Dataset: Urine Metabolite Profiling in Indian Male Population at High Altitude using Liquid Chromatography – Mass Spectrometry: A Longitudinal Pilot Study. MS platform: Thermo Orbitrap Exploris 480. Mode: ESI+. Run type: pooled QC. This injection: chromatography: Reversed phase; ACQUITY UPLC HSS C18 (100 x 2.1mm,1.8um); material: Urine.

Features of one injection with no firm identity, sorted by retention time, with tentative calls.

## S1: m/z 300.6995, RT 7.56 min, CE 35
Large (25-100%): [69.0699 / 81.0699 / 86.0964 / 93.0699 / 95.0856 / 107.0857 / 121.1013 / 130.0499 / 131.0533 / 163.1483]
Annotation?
By mass alone: 95.0856 C7H11+, 93.0699 C7H9+, 86.0964 C5H12N+, 81.0699 C6H9+, 69.0699 C5H9+.

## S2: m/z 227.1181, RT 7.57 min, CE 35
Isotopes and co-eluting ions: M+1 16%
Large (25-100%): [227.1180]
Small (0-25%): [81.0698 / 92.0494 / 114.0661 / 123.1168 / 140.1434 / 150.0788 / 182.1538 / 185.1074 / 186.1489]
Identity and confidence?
The ion is C14H15N2O+.

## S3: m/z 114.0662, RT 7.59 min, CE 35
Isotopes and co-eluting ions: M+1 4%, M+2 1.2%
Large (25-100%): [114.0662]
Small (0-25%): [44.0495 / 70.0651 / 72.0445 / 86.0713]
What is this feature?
Ion C4H8N3O+, likely [M+H]+ of C4H7N3O; structure open.
Fragment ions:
44.0495 = C2H6N+ (C2H2N2O lost)
72.0445 = C3H6NO+ (CH2N2 lost)
86.0713 = C3H8N3+ (CO lost)
114.0662 = C4H8N3O+ precursor
Candidates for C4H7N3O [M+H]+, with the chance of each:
Creatinine, Cn1cc(O)nc1N: 0.32
something else: 0.68

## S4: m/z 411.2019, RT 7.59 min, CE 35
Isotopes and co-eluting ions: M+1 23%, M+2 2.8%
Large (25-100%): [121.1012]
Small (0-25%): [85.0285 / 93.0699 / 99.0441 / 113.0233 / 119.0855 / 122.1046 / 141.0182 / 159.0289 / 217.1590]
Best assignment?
Best ion formula, uncertain: C21H31O8+.
Fragment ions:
85.0285 = C4H5O2+
99.0441 = C5H7O2+
113.0233 = C5H5O3+
121.1012 = C9H13+

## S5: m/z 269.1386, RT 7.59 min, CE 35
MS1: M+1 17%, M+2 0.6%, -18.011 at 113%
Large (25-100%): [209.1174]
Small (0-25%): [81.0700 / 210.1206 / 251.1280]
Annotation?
[M+H]+ of C14H20O5; best candidate, uncertain: CCCCCc1oc(CCC(=O)O)c(C(=O)O)c1C.
Fragment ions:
209.1174 = C12H17O3+ (C2H4O2 lost)
Candidates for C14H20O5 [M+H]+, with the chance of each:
CCCCCc1oc(CCC(=O)O)c(C(=O)O)c1C: 0.62
something else: 0.38

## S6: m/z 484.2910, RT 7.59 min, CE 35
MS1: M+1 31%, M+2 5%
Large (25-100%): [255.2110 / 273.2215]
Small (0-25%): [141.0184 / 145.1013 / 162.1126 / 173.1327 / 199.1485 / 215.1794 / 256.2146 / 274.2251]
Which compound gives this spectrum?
Likely Androsterone glucuronide, CC12CCC3C(CCC4CC(OC5OC(C(=O)O)C(O)C(O)C5O)CCC43C)C1CCC2=O or a close isomer (C25H38O8, [M+NH4]+). Class: Steroids and steroid derivatives.
Fragment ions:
141.0184 = C6H5O4+
145.1013 = C11H13+
162.1126 = C7H16NO3+
173.1327 = C13H17+
199.1485 = C15H19+
215.1794 = C16H23+
255.2110 = C19H27+
273.2215 = C19H29O+
Candidates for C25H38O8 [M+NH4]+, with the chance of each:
Androsterone glucuronide, CC12CCC3C(CCC4CC(OC5OC(C(=O)O)C(O)C(O)C5O)CCC43C)C1CCC2=O: 0.75
5alpha-dihydrotestosterone 17-O-(beta-glucuronate), CC12CCC(=O)CC1CCC1C2CCC2(C)C(OC3OC(C(=O)O)C(O)C(O)C3O)CCC12: 0.05
something else: 0.20

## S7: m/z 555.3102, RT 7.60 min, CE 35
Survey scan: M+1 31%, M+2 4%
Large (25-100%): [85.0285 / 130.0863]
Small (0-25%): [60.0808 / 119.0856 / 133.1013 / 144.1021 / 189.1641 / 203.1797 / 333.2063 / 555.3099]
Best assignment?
Candidate ion formulas, none certain: C28H47N2O7S+ (100% of fragment height). If C28H47N2O7S+: main product ions: 333.2063 C20H29O4+, 203.1797 C15H23+, 189.1641 C14H21+, 144.1021 C7H14NO2+, 133.1013 C10H13+, 130.0863 C6H12NO2+, 119.0856 C9H11+, 85.0285 C4H5O2+, 60.0808 C3H10N+.

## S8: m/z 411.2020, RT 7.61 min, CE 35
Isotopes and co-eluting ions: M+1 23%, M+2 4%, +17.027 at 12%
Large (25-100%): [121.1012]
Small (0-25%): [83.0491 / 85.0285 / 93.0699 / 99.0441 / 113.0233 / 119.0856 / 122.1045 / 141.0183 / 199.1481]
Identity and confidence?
Best ion formula, uncertain: C21H31O8+.
Fragment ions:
93.0699 = C7H9+
99.0441 = C5H7O2+
113.0233 = C5H5O3+
119.0856 = C9H11+
121.1012 = C9H13+

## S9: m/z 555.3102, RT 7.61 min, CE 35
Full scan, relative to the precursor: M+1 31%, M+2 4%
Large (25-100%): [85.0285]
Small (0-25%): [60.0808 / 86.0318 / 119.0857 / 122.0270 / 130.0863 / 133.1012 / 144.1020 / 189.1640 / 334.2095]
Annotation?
Candidate ion formulas, none certain: C28H47N2O7S+ (90% of fragment height). If C28H47N2O7S+: assigned ions: 189.1640 C14H21+, 144.1020 C7H14NO2+, 133.1012 C10H13+, 130.0863 C6H12NO2+, 122.0270 C3H8NO2S+, 119.0857 C9H11+, 85.0285 C4H5O2+, 60.0808 C3H10N+.

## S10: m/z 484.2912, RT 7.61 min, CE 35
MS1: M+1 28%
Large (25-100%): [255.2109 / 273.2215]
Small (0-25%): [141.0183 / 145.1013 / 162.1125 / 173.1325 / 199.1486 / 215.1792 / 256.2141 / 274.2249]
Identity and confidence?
Likely Androsterone glucuronide, CC12CCC3C(CCC4CC(OC5OC(C(=O)O)C(O)C(O)C5O)CCC43C)C1CCC2=O or a close isomer (C25H38O8, [M+NH4]+). Class: Steroids and steroid derivatives.
Fragment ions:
141.0183 = C6H5O4+
145.1013 = C11H13+
162.1125 = C7H16NO3+
173.1325 = C13H17+
199.1486 = C15H19+
215.1792 = C16H23+
255.2109 = C19H27+
273.2215 = C19H29O+
Candidates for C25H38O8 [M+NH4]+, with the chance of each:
Androsterone glucuronide, CC12CCC3C(CCC4CC(OC5OC(C(=O)O)C(O)C(O)C5O)CCC43C)C1CCC2=O: 0.73
5alpha-dihydrotestosterone 17-O-(beta-glucuronate), CC12CCC(=O)CC1CCC1C2CCC2(C)C(OC3OC(C(=O)O)C(O)C(O)C3O)CCC12: 0.05
something else: 0.22

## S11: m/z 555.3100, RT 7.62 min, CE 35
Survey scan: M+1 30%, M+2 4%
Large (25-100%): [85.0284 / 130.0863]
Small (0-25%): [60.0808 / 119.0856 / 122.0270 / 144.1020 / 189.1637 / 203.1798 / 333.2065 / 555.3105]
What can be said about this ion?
Candidate ion formulas, none certain: C28H47N2O7S+ (100% of fragment height). If C28H47N2O7S+: fragments: 333.2065 C20H29O4+, 203.1798 C15H23+, 189.1637 C14H21+, 144.1020 C7H14NO2+, 130.0863 C6H12NO2+, 122.0270 C3H8NO2S+, 119.0856 C9H11+, 85.0284 C4H5O2+, 60.0808 C3H10N+.

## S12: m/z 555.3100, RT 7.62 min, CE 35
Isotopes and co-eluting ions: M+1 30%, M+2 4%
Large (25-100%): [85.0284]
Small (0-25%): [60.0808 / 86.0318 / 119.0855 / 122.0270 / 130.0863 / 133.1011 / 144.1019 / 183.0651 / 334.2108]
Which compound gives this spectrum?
Candidate ion formulas, none certain: C28H47N2O7S+ (90% of fragment height). If C28H47N2O7S+: fragment formulas: 183.0651 C9H11O4+, 144.1019 C7H14NO2+, 133.1011 C10H13+, 130.0863 C6H12NO2+, 122.0270 C3H8NO2S+, 119.0855 C9H11+, 85.0284 C4H5O2+, 60.0808 C3H10N+.

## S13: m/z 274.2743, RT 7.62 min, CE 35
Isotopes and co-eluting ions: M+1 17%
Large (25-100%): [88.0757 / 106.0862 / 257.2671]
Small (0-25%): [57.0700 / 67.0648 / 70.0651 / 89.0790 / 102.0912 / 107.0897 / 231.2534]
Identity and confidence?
The ion is C16H36NO2+.
Fragment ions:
57.0700 = C4H9+

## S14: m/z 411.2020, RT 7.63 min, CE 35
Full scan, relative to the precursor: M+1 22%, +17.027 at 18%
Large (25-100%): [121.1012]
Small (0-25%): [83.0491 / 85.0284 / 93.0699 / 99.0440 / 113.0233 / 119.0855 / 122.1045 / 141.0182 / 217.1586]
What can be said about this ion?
Best ion formula, uncertain: C21H31O8+.
Fragment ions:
83.0491 = C5H7O+
85.0284 = C4H5O2+
93.0699 = C7H9+
99.0440 = C5H7O2+
113.0233 = C5H5O3+
119.0855 = C9H11+
121.1012 = C9H13+
141.0182 = C6H5O4+

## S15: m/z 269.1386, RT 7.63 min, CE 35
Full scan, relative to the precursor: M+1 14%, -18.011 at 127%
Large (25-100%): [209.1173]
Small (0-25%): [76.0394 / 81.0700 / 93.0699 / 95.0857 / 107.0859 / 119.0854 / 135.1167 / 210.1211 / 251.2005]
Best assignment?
Ion C14H21O5+, likely [M+H]+ of C14H20O5; structure open.
Fragment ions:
81.0700 = C6H9+
93.0699 = C7H9+
95.0857 = C7H11+
107.0859 = C8H11+
135.1167 = C10H15+
209.1173 = C12H17O3+ (C2H4O2 lost)
Candidates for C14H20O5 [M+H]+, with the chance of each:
3,4-dimethyl-5-carboxyethyl-2-furanpentanoic acid, Cc1c(CCCCC(=O)O)oc(CCC(=O)O)c1C: 0.45
CCCCCc1oc(CCC(=O)O)c(C(=O)O)c1C: 0.21
2-[3-(carboxymethyl)-5-hydroxy-1-adamantyl]acetic acid, O=C(O)CC12CC3CC(O)(C1)CC(CC(=O)O)(C3)C2: 0.04
CC1CCC2CC(=O)OC3OC4(C)CCC1C23OO4: 0.03
something else: 0.27

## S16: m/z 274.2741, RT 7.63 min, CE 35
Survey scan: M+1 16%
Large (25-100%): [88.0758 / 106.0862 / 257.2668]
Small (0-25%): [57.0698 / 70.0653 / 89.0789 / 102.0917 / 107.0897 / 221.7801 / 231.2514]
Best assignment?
The ion is C16H36NO2+. Some main peaks are unassigned, so the spectrum may be mixed.

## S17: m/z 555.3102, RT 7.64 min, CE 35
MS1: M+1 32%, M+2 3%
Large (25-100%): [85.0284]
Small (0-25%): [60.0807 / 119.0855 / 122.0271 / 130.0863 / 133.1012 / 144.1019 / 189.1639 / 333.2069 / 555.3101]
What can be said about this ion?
Candidate ion formulas, none certain: C28H47N2O7S+ (100% of fragment height). If C28H47N2O7S+: peaks explained: 333.2069 C20H29O4+, 189.1639 C14H21+, 144.1019 C7H14NO2+, 133.1012 C10H13+, 130.0863 C6H12NO2+, 122.0271 C3H8NO2S+, 119.0855 C9H11+, 85.0284 C4H5O2+, 60.0807 C3H10N+.

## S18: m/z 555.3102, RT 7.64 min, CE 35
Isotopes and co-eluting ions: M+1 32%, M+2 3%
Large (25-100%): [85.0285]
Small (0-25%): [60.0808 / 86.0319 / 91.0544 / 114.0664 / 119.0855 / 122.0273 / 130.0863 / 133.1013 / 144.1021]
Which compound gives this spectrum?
Candidate ion formulas, none certain: C28H47N2O7S+ (83% of fragment height). By mass alone: 144.1021 C7H14NO2+, 133.1013 C10H13+, 130.0863 C6H12NO2+, 119.0855 C9H11+, 114.0664 C4H8N3O+, 91.0544 C7H7+, 85.0285 C4H5O2+, 60.0808 C3H10N+.

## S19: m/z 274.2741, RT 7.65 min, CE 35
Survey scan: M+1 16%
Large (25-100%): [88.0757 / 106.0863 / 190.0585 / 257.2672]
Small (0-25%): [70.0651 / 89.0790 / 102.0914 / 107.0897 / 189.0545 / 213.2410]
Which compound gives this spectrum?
The ion is C16H36NO2+. Some main peaks are unassigned, so the spectrum may be mixed.

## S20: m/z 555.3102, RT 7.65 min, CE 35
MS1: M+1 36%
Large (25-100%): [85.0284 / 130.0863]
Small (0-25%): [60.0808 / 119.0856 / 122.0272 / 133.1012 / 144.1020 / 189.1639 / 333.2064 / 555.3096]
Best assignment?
Candidate ion formulas, none certain: C28H47N2O7S+ (96% of fragment height). If C28H47N2O7S+: assigned ions: 333.2064 C20H29O4+, 189.1639 C14H21+, 144.1020 C7H14NO2+, 133.1012 C10H13+, 130.0863 C6H12NO2+, 122.0272 C3H8NO2S+, 119.0856 C9H11+, 85.0284 C4H5O2+, 60.0808 C3H10N+.

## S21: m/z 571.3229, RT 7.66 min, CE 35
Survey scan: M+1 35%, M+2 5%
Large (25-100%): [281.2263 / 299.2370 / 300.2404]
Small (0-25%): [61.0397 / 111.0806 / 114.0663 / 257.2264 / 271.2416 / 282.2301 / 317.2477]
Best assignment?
Candidate ion formulas, none certain: C28H47N2O10+ (96% of fragment height). The first would be C28H43NO10 as [M+NH4]+. If C28H47N2O10+: peaks explained: 317.2477 C21H33O2+, 299.2370 C21H31O+, 281.2263 C21H29+, 271.2416 C20H31+, 257.2264 C19H29+, 111.0806 C7H11O+.

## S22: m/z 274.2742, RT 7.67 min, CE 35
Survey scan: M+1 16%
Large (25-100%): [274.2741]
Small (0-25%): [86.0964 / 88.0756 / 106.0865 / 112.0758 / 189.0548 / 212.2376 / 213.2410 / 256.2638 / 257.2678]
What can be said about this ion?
The ion is C16H36NO2+.
Fragment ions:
86.0964 = C5H12N+
88.0756 = C4H10NO+
106.0865 = C4H12NO2+
212.2376 = C14H30N+ (C2H6O2 lost)
256.2638 = C16H34NO+ (H2O lost)
274.2741 = C16H36NO2+ precursor
Candidates, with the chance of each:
Palmitic acid, CCCCCCCCCCCCCCCC(=O)O as [M+NH4]+: 0.30
Lauryldiethanolamine, CCCCCCCCCCCCN(CCO)CCO as [M+H]+: 0.08
something else: 0.62

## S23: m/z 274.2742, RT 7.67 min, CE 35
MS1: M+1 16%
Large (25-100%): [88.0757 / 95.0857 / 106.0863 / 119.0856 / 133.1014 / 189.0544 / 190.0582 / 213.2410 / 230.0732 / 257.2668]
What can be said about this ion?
The ion is C16H36NO2+.

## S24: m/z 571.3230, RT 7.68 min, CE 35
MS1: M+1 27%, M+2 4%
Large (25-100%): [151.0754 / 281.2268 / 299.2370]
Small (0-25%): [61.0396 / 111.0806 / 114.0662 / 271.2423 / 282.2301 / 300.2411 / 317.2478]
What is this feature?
By mass alone: 151.0754 C9H11O2+, 114.0662 C4H8N3O+, 111.0806 C7H11O+.

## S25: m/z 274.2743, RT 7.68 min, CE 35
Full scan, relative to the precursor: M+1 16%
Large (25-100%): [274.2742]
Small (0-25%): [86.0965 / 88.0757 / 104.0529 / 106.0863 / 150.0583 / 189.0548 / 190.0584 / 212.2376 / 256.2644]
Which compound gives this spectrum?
Ion C16H36NO2+, likely [M+H]+ of C16H35NO2; structure open.

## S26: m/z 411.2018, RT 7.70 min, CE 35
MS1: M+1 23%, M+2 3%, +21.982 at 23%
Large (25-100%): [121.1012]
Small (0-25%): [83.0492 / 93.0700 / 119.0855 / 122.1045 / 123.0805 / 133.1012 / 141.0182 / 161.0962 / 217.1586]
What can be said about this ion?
Best ion formula, uncertain: C21H31O8+.
Fragment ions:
83.0492 = C5H7O+
93.0700 = C7H9+
119.0855 = C9H11+
121.1012 = C9H13+
217.1586 = C15H21O+

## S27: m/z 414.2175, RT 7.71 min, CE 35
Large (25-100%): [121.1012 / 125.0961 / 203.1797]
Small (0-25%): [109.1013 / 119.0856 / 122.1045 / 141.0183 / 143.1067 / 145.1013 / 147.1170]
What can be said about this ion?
Candidate ion formulas, none certain: C17H38NO6P2+ (95% of fragment height); C26H28N3O2+ (87% of fragment height). By mass alone: 147.1170 C11H15+, 145.1013 C11H13+, 143.1067 C8H15O2+, 141.0183 C6H5O4+, 125.0961 C8H13O+, 121.1012 C9H13+, 119.0856 C9H11+, 109.1013 C8H13+. The spectrum may be mixed.

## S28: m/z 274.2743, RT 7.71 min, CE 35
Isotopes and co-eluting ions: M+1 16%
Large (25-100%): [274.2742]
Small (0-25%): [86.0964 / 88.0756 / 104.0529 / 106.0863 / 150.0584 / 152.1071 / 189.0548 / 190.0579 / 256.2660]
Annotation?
Ion C16H36NO2+, likely [M+H]+ of C16H35NO2; structure open.

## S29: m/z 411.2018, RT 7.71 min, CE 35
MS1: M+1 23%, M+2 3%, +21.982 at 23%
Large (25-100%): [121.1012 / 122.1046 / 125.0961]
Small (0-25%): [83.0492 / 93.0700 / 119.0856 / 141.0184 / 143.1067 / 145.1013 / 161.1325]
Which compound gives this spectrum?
Best ion formula, uncertain: C21H31O8+.
Fragment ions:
83.0492 = C5H7O+
93.0700 = C7H9+
119.0856 = C9H11+
121.1012 = C9H13+
125.0961 = C8H13O+
141.0184 = C6H5O4+
143.1067 = C8H15O2+
145.1013 = C11H13+
161.1325 = C12H17+

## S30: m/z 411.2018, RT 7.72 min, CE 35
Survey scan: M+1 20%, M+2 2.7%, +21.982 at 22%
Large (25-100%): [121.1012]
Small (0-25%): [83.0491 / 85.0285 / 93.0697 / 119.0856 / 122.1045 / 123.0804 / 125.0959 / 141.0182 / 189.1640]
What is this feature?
Best ion formula, uncertain: C21H31O8+.
Fragment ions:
83.0491 = C5H7O+
85.0285 = C4H5O2+
93.0697 = C7H9+
119.0856 = C9H11+
121.1012 = C9H13+

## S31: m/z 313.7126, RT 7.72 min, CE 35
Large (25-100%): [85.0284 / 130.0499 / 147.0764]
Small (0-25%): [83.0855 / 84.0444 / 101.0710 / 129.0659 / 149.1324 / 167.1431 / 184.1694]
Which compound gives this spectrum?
By mass alone: 101.0710 C4H9N2O+, 85.0284 C4H5O2+, 84.0444 C4H6NO+, 83.0855 C6H11+.

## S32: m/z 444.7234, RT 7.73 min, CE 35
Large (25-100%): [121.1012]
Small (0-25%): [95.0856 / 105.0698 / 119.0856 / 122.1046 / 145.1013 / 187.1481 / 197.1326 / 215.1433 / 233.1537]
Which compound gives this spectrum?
By mass alone: 145.1013 C11H13+, 121.1012 C9H13+, 119.0856 C9H11+, 105.0698 C8H9+.

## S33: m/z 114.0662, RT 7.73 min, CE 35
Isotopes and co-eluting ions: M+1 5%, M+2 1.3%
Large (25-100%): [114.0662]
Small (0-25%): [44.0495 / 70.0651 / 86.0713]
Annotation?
Ion C4H8N3O+, likely [M+H]+ of C4H7N3O; structure open.
Fragment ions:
44.0495 = C2H6N+ (C2H2N2O lost)
86.0713 = C3H8N3+ (CO lost)
114.0662 = C4H8N3O+ precursor
Candidates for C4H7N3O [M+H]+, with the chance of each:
Creatinine, CN1CC(=O)NC1=N: 0.36
something else: 0.64

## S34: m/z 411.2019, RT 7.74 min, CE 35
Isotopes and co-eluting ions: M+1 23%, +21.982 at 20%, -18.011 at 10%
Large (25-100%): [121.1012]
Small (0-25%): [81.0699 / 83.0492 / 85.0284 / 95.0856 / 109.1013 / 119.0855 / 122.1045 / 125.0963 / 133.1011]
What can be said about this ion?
Best ion formula, uncertain: C21H31O8+.
Fragment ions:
81.0699 = C6H9+
83.0492 = C5H7O+
85.0284 = C4H5O2+
95.0856 = C7H11+
109.1013 = C8H13+
119.0855 = C9H11+
121.1012 = C9H13+
125.0963 = C8H13O+
133.1011 = C10H13+
